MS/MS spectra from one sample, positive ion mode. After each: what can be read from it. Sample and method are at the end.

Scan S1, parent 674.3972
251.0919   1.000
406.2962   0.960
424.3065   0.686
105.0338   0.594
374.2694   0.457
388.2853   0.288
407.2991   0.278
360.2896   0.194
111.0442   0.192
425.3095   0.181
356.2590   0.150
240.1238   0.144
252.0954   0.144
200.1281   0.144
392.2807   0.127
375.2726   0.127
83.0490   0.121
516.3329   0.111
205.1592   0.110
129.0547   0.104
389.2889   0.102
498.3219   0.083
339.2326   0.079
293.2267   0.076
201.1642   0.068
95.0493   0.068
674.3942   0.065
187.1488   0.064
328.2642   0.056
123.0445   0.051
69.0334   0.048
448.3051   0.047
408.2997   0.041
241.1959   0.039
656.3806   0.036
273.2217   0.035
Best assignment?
Tentative composition C37H56NO10+. Retention time: 24.9 min.
Peak formulas, by exact mass: m/z 69.0334 C4H5O+; m/z 83.0490 C5H7O+; m/z 95.0493 C6H7O+; m/z 105.0338 C7H5O+; m/z 111.0442 C6H7O2+; m/z 123.0445 C7H7O2+; m/z 129.0547 C6H9O3+; m/z 187.1488 C14H19+; m/z 200.1281 C10H18NO3+; m/z 201.1642 C15H21+; m/z 205.1592 C14H21O+; m/z 240.1238 C12H18NO4+; m/z 251.0919 C13H15O5+; m/z 293.2267 C22H29+; m/z 328.2642 C22H34NO+; m/z 339.2326 C23H31O2+; m/z 356.2590 C23H34NO2+; m/z 360.2896 C23H38NO2+; m/z 374.2694 C23H36NO3+; m/z 388.2853 C24H38NO3+; m/z 392.2807 C23H38NO4+; m/z 406.2962 C24H40NO4+; m/z 424.3065 C24H42NO5+; m/z 448.3051 C26H42NO5+; m/z 498.3219 C30H44NO5+; m/z 516.3329 C30H46NO6+; m/z 674.3942 precursor

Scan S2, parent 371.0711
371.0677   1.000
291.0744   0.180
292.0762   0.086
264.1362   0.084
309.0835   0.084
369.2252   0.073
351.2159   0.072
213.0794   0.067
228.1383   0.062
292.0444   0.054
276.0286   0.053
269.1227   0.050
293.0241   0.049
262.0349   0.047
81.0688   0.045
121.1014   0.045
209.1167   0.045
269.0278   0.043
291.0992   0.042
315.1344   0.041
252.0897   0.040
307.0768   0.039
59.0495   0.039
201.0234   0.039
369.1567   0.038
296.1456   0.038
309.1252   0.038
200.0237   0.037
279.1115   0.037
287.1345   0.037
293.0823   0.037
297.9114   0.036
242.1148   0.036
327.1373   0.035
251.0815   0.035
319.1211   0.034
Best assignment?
Low-mass fragments fit 121.1014 C9H13+, 59.0495 C3H7O+. Retention time: 24.8 min.

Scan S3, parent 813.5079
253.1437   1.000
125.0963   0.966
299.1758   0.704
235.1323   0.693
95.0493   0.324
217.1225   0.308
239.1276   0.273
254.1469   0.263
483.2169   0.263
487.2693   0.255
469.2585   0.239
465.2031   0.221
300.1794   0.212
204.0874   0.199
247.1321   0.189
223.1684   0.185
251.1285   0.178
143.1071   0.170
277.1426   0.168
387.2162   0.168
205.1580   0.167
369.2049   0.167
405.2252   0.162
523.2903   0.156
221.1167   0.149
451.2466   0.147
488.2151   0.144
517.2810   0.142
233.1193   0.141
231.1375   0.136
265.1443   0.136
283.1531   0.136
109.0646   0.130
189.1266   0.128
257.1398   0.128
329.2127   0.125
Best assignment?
C43H73O14+; most likely C43H72O14 as [M+H]+. No structure assigned. Retention time: 24.7 min.
Peak formulas, by exact mass: m/z 95.0493 C6H7O+; m/z 109.0646 C7H9O+; m/z 125.0963 C8H13O+; m/z 143.1071 C8H15O2+; m/z 189.1266 C13H17O+; m/z 205.1580 C14H21O+; m/z 217.1225 C14H17O2+; m/z 221.1167 C13H17O3+; m/z 223.1684 C14H23O2+; m/z 231.1375 C15H19O2+; m/z 235.1323 C14H19O3+; m/z 239.1276 C13H19O4+; m/z 247.1321 C15H19O3+; m/z 251.1285 C14H19O4+; m/z 253.1437 C14H21O4+; m/z 257.1398 C13H21O5+; m/z 265.1443 C15H21O4+; m/z 277.1426 C16H21O4+; m/z 283.1531 C15H23O5+; m/z 329.2127 C21H29O3+; m/z 369.2049 C23H29O4+; m/z 387.2162 C23H31O5+; m/z 405.2252 C23H33O6+; m/z 523.2903 C28H43O9+

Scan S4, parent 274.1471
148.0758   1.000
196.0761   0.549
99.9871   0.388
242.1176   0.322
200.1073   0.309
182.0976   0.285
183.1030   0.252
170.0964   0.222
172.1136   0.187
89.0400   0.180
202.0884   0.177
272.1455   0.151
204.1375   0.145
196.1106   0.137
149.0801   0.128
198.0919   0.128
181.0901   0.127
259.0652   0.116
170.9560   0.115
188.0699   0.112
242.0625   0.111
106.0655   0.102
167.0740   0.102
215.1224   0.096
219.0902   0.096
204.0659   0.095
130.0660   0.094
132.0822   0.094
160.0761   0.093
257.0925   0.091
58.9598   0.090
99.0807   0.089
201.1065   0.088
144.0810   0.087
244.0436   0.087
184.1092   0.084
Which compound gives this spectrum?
C16H20NO3+; most likely C16H19NO3 as [M+H]+. No structure assigned. Retention time: 24.9 min.
Candidates for C16H19NO3 [M+H]+, with the chance of each: Prodolic acid, CCCC1(CC(=O)O)OCCc2c1[nH]c1ccccc21 0.07; beta-ERYTHROIDINE, COC1C=CC2=CCN3CCC4=C(CC(=O)OC4)C23C1 0.06; COC(=O)CCc1ccc2c(c1)NC(=O)C1CCCC21 0.05; other 0.82
Peak formulas, by exact mass: m/z 99.0807 C6H11O+; m/z 106.0655 C7H8N+; m/z 130.0660 C9H8N+; m/z 144.0810 C10H10N+; m/z 148.0758 C9H10NO+; m/z 160.0761 C10H10NO+; m/z 167.0740 C12H9N+•; m/z 170.0964 C12H12N+; m/z 181.0901 C13H11N+•; m/z 182.0976 C13H12N+ (C3H8O3 lost); m/z 183.1030 C10H15O3+ (C6H5N lost); m/z 188.0699 C11H10NO2+ (C5H10O lost); m/z 196.0761 C13H10NO+ (C3H10O2 lost); m/z 196.1106 C11H16O3+•; m/z 198.0919 C13H12NO+ (C3H8O2 lost); m/z 200.1073 C13H14NO+ (C3H6O2 lost); m/z 204.0659 C11H10NO3+ (C5H10 lost); m/z 204.1375 C13H18NO+ (C3H2O2 lost); m/z 242.1176 C15H16NO2+ (CH4O lost)

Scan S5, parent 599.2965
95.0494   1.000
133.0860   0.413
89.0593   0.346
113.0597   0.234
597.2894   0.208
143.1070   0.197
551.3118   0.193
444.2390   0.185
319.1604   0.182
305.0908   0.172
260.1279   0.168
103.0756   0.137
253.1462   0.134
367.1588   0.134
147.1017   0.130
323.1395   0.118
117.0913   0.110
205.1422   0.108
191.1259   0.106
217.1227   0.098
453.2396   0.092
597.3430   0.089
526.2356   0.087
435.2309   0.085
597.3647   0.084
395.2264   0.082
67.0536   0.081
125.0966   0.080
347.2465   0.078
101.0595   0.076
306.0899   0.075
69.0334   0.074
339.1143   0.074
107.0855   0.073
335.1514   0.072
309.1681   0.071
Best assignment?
Tentative composition C26H47O15+. Retention time: 25.0 min.
Candidates for C26H46O15 [M+H]+, with the chance of each: COC1CC(O)OC(C)C1OC1CC(O)C(OC2CC(OC)C(OC3OC(CO)C(O)C(O)C3O)C(C)O2)C(C)O1 0.10; COC1CC(OC2C(O)CC(O)OC2C)OC(C)C1OC1CC(OC)C(OC2OC(CO)C(O)C(O)C2O)C(C)O1 0.08; other 0.82
Peak formulas, by exact mass: m/z 67.0536 C5H7+; m/z 69.0334 C4H5O+; m/z 89.0593 C4H9O2+; m/z 95.0494 C6H7O+; m/z 101.0595 C5H9O2+; m/z 103.0756 C5H11O2+; m/z 107.0855 C8H11+; m/z 113.0597 C6H9O2+; m/z 117.0913 C6H13O2+; m/z 125.0966 C8H13O+; m/z 133.0860 C6H13O3+; m/z 143.1070 C8H15O2+; m/z 147.1017 C7H15O3+; m/z 205.1422 C10H21O4+; m/z 217.1227 C14H17O2+; m/z 309.1681 C17H25O5+; m/z 367.1588 C15H27O10+; m/z 395.2264 C18H35O9+

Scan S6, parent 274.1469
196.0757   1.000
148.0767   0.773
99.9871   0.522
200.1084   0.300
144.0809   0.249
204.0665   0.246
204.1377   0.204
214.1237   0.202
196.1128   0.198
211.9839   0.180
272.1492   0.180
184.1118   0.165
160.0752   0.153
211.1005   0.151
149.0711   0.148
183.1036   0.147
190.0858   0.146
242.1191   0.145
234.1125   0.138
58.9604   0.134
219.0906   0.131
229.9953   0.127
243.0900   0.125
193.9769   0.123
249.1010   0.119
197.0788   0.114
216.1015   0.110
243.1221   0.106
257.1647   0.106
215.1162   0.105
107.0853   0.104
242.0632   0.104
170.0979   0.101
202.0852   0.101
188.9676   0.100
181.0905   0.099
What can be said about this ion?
C16H20NO3+; most likely C16H19NO3 as [M+H]+. No structure assigned. Retention time: 24.9 min.
Candidates for C16H19NO3 [M+H]+, with the chance of each: Prodolic acid, CCCC1(CC(=O)O)OCCc2c1[nH]c1ccccc21 0.44; beta-ERYTHROIDINE, COC1C=CC2=CCN3CCC4=C(CC(=O)OC4)C23C1 0.14; other 0.42
Peak formulas, by exact mass: m/z 107.0853 C8H11+; m/z 144.0809 C10H10N+; m/z 148.0767 C9H10NO+; m/z 160.0752 C10H10NO+; m/z 183.1036 C13H13N+•; m/z 184.1118 C13H14N+ (C3H6O3 lost); m/z 190.0858 C11H12NO2+ (C5H8O lost); m/z 196.0757 C13H10NO+ (C3H10O2 lost); m/z 196.1128 C14H14N+ (C2H6O3 lost); m/z 200.1084 C13H14NO+ (C3H6O2 lost); m/z 202.0852 C12H12NO2+ (C4H8O lost); m/z 204.0665 C11H10NO3+ (C5H10 lost); m/z 204.1377 C13H18NO+ (C3H2O2 lost); m/z 211.1005 C14H13NO+•; m/z 214.1237 C14H16NO+ (C2H4O2 lost); m/z 216.1015 C13H14NO2+ (C3H6O lost); m/z 219.0906 C12H13NO3+•; m/z 234.1125 C13H16NO3+ (C3H4 lost); m/z 242.1191 C15H16NO2+ (CH4O lost)

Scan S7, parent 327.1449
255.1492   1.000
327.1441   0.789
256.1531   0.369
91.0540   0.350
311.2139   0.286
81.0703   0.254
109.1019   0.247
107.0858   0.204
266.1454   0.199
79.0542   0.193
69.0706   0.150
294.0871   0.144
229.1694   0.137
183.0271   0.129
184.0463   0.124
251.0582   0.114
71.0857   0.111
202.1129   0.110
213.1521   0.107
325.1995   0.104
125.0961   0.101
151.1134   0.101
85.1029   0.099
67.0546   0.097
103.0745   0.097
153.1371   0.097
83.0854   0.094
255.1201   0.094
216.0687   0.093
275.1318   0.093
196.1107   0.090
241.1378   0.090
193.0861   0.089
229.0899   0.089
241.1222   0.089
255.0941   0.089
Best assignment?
Tentative composition C14H24NaO7+. The call may need more than this one scan. Retention time: 24.8 min.

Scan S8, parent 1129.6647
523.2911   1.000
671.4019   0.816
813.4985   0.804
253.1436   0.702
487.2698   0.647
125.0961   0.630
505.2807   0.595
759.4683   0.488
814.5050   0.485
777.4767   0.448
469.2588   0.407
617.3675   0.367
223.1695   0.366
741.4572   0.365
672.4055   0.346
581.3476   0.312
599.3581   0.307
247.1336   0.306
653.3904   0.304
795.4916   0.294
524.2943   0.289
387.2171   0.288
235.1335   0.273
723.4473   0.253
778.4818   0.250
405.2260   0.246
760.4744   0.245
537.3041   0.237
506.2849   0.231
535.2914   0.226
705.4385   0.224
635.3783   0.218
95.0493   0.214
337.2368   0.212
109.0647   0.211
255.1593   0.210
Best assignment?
C58H97O21+; most likely C58H96O21 as [M+H]+. No structure assigned. Retention time: 24.7 min.
Candidates for C58H96O21 [M+H]+, with the chance of each: Apoptolidin, COCC(CC1OC(O)(C(O)C2CC(OC)C(O)CCC=C(C)C=CC(OC3OC(C)C(OC)C(O)C3O)C(C)C=C(C)C=C(C)C=C(C)C(=O)O2)C(C)C(O)C1C)OC1CC(C)(O)C(OC2CC(OC)C(O)C(C)O2)C(C)O1 0.12; Isoapoptolidin, COCC(CC1OC(O)(C2OC(=O)C(C)=CC(C)=CC(C)=CC(C)C(OC3OC(C)C(OC)C(O)C3O)C=CC(C)=CCCC(O)C(OC)CC2O)C(C)C(O)C1C)OC1CC(C)(O)C(OC2CC(OC)C(O)C(C)O2)C(C)O1 0.05; other 0.83
Peak formulas, by exact mass: m/z 95.0493 C6H7O+; m/z 109.0647 C7H9O+; m/z 125.0961 C8H13O+; m/z 223.1695 C14H23O2+; m/z 235.1335 C14H19O3+; m/z 247.1336 C15H19O3+; m/z 253.1436 C14H21O4+; m/z 255.1593 C14H23O4+; m/z 337.2368 C20H33O4+; m/z 387.2171 C23H31O5+; m/z 405.2260 C23H33O6+; m/z 469.2588 C28H37O6+; m/z 487.2698 C28H39O7+; m/z 505.2807 C28H41O8+; m/z 635.3783 C35H55O10+; m/z 653.3904 C35H57O11+; m/z 671.4019 C35H59O12+; m/z 705.4385 C36H65O13+; m/z 741.4572 C43H65O10+; m/z 759.4683 C43H67O11+; m/z 760.4744 C43H68O11+•; m/z 777.4767 C43H69O12+; m/z 778.4818 C43H70O12+•; m/z 813.4985 C43H73O14+; m/z 814.5050 C43H74O14+•

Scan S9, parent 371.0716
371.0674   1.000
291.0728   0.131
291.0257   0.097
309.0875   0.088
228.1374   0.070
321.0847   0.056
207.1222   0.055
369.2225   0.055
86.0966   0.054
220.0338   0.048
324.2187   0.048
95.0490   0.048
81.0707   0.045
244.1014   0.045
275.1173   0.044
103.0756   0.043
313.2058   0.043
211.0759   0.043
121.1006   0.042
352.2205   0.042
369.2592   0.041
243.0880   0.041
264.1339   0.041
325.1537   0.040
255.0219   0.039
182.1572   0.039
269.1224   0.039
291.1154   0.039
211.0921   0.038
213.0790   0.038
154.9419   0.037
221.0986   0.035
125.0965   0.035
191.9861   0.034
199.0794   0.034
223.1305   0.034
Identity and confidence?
Low-mass fragments fit 86.0966 C5H12N+, 81.0707 C6H9+. Retention time: 24.9 min.

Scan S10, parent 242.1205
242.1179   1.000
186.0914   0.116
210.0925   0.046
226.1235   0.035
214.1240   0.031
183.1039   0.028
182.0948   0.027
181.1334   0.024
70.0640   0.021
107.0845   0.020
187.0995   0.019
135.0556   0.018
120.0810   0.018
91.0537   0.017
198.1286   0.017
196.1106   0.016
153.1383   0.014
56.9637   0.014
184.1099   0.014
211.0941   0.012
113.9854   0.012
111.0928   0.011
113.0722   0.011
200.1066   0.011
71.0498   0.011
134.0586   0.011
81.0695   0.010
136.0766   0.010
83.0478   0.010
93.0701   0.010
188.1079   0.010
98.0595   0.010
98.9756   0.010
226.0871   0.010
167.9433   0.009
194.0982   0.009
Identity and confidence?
C15H16NO2+; most likely C15H15NO2 as [M+H]+. No structure assigned. Retention time: 24.9 min.
Peak formulas, by exact mass: m/z 70.0640 C4H8N+; m/z 71.0498 C4H7O+; m/z 81.0695 C6H9+; m/z 91.0537 C7H7+; m/z 93.0701 C7H9+; m/z 98.0595 C5H8NO+; m/z 107.0845 C8H11+; m/z 120.0810 C8H10N+; m/z 136.0766 C8H10NO+; m/z 183.1039 C13H13N+•; m/z 186.0914 C12H12NO+ (C3H4O lost); m/z 187.0995 C12H13NO+•; m/z 188.1079 C12H14NO+ (C3H2O lost); m/z 198.1286 C14H16N+ (CO2 lost); m/z 200.1066 C13H14NO+ (C2H2O lost); m/z 210.0925 C14H12NO+ (CH4O lost); m/z 214.1240 C14H16NO+ (CO lost); m/z 226.0871 C14H12NO2+ (CH4 lost); m/z 242.1179 precursor

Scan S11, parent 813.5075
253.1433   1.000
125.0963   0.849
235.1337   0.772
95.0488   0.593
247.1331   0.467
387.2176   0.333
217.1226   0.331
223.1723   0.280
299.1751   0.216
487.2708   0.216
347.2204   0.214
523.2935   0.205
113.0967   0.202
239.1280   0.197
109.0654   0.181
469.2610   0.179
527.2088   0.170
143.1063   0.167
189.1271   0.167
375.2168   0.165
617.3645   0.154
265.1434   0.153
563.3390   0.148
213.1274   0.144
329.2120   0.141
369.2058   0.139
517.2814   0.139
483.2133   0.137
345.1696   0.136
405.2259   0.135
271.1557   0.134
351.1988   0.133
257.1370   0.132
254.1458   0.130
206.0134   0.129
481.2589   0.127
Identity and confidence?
C43H73O14+; most likely C43H72O14 as [M+H]+. No structure assigned. Retention time: 24.7 min.
Peak formulas, by exact mass: m/z 95.0488 C6H7O+; m/z 109.0654 C7H9O+; m/z 113.0967 C7H13O+; m/z 125.0963 C8H13O+; m/z 143.1063 C8H15O2+; m/z 189.1271 C13H17O+; m/z 213.1274 C15H17O+; m/z 217.1226 C14H17O2+; m/z 235.1337 C14H19O3+; m/z 239.1280 C13H19O4+; m/z 247.1331 C15H19O3+; m/z 253.1433 C14H21O4+; m/z 257.1370 C13H21O5+; m/z 265.1434 C15H21O4+; m/z 271.1557 C14H23O5+; m/z 329.2120 C21H29O3+; m/z 345.1696 C20H25O5+; m/z 347.2204 C21H31O4+; m/z 369.2058 C23H29O4+; m/z 375.2168 C22H31O5+; m/z 387.2176 C23H31O5+; m/z 405.2259 C23H33O6+; m/z 523.2935 C28H43O9+; m/z 527.2088 C25H35O12+; m/z 563.3390 C28H51O11+

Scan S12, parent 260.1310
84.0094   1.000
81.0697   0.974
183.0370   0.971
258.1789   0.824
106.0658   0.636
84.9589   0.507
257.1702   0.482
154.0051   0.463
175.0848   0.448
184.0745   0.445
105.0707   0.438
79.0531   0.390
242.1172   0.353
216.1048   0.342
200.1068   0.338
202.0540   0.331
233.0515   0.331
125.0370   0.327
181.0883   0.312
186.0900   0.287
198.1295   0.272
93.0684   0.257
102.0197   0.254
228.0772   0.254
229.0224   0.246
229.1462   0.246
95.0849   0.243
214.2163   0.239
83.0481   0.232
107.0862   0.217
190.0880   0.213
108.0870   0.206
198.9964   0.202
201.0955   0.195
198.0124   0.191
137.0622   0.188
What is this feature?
Precursor loses H2O to 242.1172, C2H4O2 to 200.1068. Low-mass fragments fit 107.0862 C8H11+, 102.0197 C3H4NO3+, 81.0697 C6H9+. Retention time: 24.6 min.

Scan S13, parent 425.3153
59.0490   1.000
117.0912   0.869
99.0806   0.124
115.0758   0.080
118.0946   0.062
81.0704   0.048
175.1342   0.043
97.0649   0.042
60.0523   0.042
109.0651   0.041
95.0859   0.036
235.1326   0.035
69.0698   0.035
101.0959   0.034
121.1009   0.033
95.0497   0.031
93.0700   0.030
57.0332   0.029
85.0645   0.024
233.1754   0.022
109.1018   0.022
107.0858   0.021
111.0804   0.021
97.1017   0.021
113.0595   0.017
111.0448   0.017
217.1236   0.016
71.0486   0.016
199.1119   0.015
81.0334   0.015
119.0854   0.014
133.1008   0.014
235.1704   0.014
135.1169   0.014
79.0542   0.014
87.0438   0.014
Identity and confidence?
Likely PPG (7), CC(O)COC(C)COC(C)COC(C)COC(C)COC(C)COC(C)CO (C21H44O8, [M+H]+). Likely class: Organooxygen compounds. Retention time: 24.6 min.
Candidates for C21H44O8 [M+H]+, with the chance of each: PPG (7), CC(O)COC(C)COC(C)COC(C)COC(C)COC(C)COC(C)CO 0.79; other 0.21
Peak formulas, by exact mass: m/z 59.0490 C3H7O+; m/z 81.0704 C6H9+; m/z 97.0649 C6H9O+; m/z 99.0806 C6H11O+; m/z 109.0651 C7H9O+; m/z 115.0758 C6H11O2+; m/z 117.0912 C6H13O2+; m/z 175.1342 C9H19O3+

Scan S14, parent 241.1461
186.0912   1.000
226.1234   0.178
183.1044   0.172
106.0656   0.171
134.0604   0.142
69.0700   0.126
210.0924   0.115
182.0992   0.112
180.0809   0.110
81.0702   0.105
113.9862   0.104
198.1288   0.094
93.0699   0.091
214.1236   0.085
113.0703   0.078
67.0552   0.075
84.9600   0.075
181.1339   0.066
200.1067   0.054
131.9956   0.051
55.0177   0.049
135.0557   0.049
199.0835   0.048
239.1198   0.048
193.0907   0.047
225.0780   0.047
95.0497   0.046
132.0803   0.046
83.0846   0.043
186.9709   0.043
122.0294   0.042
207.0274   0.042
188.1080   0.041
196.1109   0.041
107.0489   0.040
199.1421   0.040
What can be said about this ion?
Low-mass fragments fit 106.0656 C7H8N+, 93.0699 C7H9+, 81.0702 C6H9+, 69.0700 C5H9+, 67.0552 C5H7+. Formula candidates: C14H17N4+ 0.25. Retention time: 24.8 min.

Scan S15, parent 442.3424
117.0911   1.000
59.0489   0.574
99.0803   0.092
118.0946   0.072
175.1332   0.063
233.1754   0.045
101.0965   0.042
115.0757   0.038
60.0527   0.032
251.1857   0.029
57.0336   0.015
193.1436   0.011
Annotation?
Likely PPG (7), CC(O)COC(C)COC(C)COC(C)COC(C)COC(C)COC(C)CO (C21H44O8, [M+NH4]+). Likely class: Organooxygen compounds. Retention time: 24.6 min.
Candidates for C21H44O8 [M+NH4]+, with the chance of each: PPG (7), CC(O)COC(C)COC(C)COC(C)COC(C)COC(C)COC(C)CO 0.85; CC(O)COCC(C)OCC(C)OCC(C)OCC(C)OCC(C)OCC(C)O 0.03; other 0.12
Peak formulas, by exact mass: m/z 59.0489 C3H7O+; m/z 99.0803 C6H11O+; m/z 101.0965 C6H13O+; m/z 117.0911 C6H13O2+; m/z 175.1332 C9H19O3+; m/z 233.1754 C12H25O4+

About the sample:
Sample origin: Nocardia
MS platform: maXis
Preparation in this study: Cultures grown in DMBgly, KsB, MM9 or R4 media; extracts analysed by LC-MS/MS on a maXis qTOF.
This injection: medium: MM9; strain: IFM0406
Study: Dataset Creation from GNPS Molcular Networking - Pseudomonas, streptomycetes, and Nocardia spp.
Keywords: paired omics, Pseudomonas, Nocardia, Streptomycetes
